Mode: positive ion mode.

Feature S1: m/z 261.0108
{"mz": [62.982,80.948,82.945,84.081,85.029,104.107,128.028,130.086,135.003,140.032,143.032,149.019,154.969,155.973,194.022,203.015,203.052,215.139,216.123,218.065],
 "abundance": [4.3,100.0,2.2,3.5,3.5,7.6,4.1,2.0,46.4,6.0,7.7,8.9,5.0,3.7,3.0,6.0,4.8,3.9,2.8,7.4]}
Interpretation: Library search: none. No formula scored well. Precursor loses C6H12O6 to 80.948. RT = 20 s

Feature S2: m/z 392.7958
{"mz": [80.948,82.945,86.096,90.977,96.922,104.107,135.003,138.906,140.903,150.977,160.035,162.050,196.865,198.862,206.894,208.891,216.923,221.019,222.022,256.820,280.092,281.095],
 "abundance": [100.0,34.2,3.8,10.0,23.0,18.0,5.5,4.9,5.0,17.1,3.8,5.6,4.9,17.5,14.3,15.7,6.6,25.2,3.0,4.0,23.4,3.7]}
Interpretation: Reads as inorganic or metal-containing ion. RT = 17 s

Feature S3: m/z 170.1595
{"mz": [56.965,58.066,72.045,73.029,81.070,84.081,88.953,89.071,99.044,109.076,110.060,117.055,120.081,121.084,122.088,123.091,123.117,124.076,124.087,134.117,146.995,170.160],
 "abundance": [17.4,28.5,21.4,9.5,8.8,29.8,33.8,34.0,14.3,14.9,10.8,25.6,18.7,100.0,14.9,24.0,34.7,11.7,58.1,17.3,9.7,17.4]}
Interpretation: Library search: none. No formula scored well. RT = 30 s
